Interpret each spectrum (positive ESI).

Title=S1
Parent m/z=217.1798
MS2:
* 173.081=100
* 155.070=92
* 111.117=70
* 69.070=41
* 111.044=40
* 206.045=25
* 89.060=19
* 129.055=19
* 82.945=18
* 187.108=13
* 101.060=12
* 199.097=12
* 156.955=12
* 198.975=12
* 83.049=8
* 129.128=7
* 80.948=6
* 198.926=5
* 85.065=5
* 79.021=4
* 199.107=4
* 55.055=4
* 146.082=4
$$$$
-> C12H25O3+; most likely C12H24O3 as [M+H]+. No structure assigned. tR 316 s.

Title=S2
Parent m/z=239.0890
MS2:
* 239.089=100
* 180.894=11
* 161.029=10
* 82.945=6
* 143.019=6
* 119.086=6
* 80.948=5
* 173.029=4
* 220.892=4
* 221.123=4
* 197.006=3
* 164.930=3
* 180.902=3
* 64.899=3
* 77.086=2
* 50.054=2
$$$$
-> Ion formula probably C10H16NaO5+. This ion alone may not settle the call. tR 312 s.

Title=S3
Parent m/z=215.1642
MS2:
* 127.112=100 [C8H15O+ loss of C4H8O2]
* 80.948=63
* 156.954=39
* 109.101=25 [C8H13+]
* 123.081=22
* 97.065=9 [C6H9O+]
* 183.027=9
* 95.086=9 [C7H11+]
* 71.049=8 [C4H7O+]
* 57.070=7 [C4H9+]
* 147.065=7
* 67.054=7 [C5H7+]
* 85.059=6
* 55.055=6 [C4H7+]
* 153.055=6
* 99.044=6 [C5H7O2+]
* 126.055=5
* 96.922=5
* 93.070=5 [C7H9+]
* 114.055=5
* 133.034=5
* 101.060=5 [C5H9O2+]
* 113.148=5
* 61.989=5
* 81.070=5 [C6H9+]
* 162.131=5
* 172.058=4
* 174.207=4
* 197.132=4
$$$$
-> Ion formula probably C12H23O3+. Confidence 0.59. tR 316 s.

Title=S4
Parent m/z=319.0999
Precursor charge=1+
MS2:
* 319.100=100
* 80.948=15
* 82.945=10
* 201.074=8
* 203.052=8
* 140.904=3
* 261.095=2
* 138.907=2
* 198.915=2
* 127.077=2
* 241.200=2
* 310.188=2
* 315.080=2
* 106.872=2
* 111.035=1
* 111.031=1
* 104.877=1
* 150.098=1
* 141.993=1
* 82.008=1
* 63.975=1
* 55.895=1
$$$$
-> C11H20NaO9+; most likely C11H20O9 as [M+Na]+. No structure assigned. tR 318 s.

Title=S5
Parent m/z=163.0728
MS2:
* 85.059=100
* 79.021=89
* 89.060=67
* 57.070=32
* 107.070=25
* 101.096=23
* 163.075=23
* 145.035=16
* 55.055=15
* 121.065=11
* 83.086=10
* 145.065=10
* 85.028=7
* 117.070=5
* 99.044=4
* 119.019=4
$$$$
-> C10H11O2+; most likely C10H10O2 as [M+H]+. No structure assigned. Some main peaks are unassigned, so the spectrum may be mixed. tR 318 s.

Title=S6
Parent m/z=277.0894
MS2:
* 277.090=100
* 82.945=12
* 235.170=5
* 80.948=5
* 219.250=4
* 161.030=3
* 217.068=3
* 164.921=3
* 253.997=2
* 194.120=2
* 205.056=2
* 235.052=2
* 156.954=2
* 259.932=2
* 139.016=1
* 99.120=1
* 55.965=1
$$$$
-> The ion is C9H18NaO8+. This ion alone may not settle the call. tR 313 s.

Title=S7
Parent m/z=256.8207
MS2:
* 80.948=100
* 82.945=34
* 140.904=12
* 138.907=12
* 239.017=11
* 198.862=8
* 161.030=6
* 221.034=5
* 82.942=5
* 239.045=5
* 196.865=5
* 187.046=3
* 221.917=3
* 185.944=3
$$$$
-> Likely inorganic or metal-containing ion. Confidence 0.80. tR 314 s.

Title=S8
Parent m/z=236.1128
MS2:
* 138.055=100 [C7H8NO2+ loss of C2H10O4]
* 126.055=50 [C6H8NO2+]
* 204.087=44 [C8H14NO5+ loss of CH4O]
* 186.076=42 [C8H12NO4+ loss of CH6O2]
* 168.066=36 [C8H10NO3+ loss of CH8O3]
* 144.066=34 [C6H10NO3+ loss of C3H8O3]
* 236.113=27 [C9H18NO6+ precursor]
* 159.065=24 [C7H11O4+ loss of C2H7NO2]
* 218.102=16 [C9H16NO5+ loss of H2O]
* 84.045=14 [C4H6NO+]
* 144.102=10 [C7H14NO2+ loss of C2H4O4]
* 116.071=10 [C5H10NO2+]
* 98.060=10 [C5H8NO+]
* 127.039=10 [C6H7O3+]
* 80.948=9
* 96.044=8 [C5H6NO+]
* 176.092=8 [C7H14NO4+ loss of C2H4O2]
* 104.107=7 [C5H14NO+]
* 218.199=7
* 87.044=6 [C4H7O2+]
* 100.112=6 [C6H14N+]
* 192.102=6
* 233.278=6
* 57.034=6 [C3H5O+]
* 189.947=5
* 85.029=5 [C4H5O2+]
* 142.994=5
* 79.022=5
* 107.990=5
$$$$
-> Tentatively Methyl 2-acetamido-2-deoxy-glucopyranoside, COC1OC(CO)C(O)C(O)C1NC(C)=O or a related isomer (C9H17NO6, [M+H]+). Confidence 0.60. tR 318 s.
Possible structures for C9H17NO6 [M+H]+ (probability): COC1C(O)C(CO)OC(O)C1NC(C)=O (0.13); Methyl 2-acetamido-2-deoxy-glucopyranoside, COC1OC(CO)C(O)C(O)C1NC(C)=O (0.10); something else (0.77)

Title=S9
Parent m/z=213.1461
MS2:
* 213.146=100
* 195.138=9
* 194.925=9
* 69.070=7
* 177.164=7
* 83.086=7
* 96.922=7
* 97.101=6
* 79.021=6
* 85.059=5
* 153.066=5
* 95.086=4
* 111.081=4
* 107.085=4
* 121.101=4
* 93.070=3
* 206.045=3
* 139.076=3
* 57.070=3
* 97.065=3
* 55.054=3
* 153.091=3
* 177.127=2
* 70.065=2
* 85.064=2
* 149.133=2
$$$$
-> Low-mass fragments fit 153.091 C9H13O2+, 139.076 C8H11O2+, 85.064 C5H9O+, 57.070 C4H9+. tR 314 s.

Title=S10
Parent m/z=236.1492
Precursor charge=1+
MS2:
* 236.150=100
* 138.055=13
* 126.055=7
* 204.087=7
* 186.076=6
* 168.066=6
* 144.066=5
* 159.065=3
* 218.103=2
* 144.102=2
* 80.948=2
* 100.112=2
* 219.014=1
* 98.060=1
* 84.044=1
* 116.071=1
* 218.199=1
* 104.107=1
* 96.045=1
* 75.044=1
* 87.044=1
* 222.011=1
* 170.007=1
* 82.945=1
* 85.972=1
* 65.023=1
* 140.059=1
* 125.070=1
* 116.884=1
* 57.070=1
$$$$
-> Ion formula probably C10H22NO5+. This spectrum alone may not be enough to confirm it. tR 316 s.

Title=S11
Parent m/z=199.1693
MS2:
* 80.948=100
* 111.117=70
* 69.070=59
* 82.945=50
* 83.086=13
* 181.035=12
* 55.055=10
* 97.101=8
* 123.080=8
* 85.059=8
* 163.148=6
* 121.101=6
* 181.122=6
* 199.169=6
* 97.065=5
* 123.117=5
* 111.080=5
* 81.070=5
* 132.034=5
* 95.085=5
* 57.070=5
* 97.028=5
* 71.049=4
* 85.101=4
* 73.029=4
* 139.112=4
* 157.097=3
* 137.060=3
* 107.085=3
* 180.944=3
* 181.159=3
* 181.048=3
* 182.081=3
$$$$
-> The ion is C12H23O2+. tR 313 s.

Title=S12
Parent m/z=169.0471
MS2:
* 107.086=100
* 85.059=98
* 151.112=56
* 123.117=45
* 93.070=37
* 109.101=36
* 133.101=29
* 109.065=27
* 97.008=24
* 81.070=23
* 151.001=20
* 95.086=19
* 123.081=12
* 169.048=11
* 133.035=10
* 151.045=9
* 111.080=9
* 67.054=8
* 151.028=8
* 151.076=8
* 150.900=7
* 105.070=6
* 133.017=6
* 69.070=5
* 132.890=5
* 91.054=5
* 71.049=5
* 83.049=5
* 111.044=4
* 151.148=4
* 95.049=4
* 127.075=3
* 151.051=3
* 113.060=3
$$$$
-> Ion formula probably C6H10NaO4+. Some main peaks are unassigned, so the spectrum may be mixed. tR 318 s.

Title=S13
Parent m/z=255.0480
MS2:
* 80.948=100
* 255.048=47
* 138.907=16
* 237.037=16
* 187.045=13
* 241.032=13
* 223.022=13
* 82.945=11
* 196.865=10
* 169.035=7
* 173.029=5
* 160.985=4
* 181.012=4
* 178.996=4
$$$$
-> Neutral losses: H2O to 237.037, CH4O to 223.022. tR 320 s.

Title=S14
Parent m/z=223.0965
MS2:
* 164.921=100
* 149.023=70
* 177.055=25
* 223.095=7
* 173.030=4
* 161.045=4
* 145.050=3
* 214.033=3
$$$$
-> The ion is C12H15O4+. Some main peaks are unassigned, so the spectrum may be mixed. tR 317 s.

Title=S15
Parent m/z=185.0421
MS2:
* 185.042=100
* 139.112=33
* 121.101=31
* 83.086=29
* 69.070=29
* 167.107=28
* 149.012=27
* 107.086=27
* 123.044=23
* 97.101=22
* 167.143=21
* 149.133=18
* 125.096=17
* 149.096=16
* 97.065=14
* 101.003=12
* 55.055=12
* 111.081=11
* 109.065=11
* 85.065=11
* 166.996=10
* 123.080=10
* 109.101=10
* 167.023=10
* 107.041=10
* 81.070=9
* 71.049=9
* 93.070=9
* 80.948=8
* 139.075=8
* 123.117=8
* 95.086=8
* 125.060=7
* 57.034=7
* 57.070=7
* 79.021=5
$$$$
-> The ion is C6H10NaO5+. tR 319 s.

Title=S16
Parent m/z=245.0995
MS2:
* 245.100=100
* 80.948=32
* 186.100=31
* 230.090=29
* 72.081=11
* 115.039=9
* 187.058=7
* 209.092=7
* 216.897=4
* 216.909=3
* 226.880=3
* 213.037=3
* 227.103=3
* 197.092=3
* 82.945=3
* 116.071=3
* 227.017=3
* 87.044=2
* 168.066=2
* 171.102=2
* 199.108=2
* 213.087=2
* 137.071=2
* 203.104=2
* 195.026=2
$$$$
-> Low-mass fragments fit 168.066 C8H10NO3+, 137.071 C7H9N2O+, 116.071 C5H10NO2+, 87.044 C4H7O2+, 72.081 C4H10N+. tR 317 s.

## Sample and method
Source given for the study: environmental samples
Method: laboratory 24
Extract: PPL solid-phase extraction
Material: algae extract 5% in marine DOM
Project: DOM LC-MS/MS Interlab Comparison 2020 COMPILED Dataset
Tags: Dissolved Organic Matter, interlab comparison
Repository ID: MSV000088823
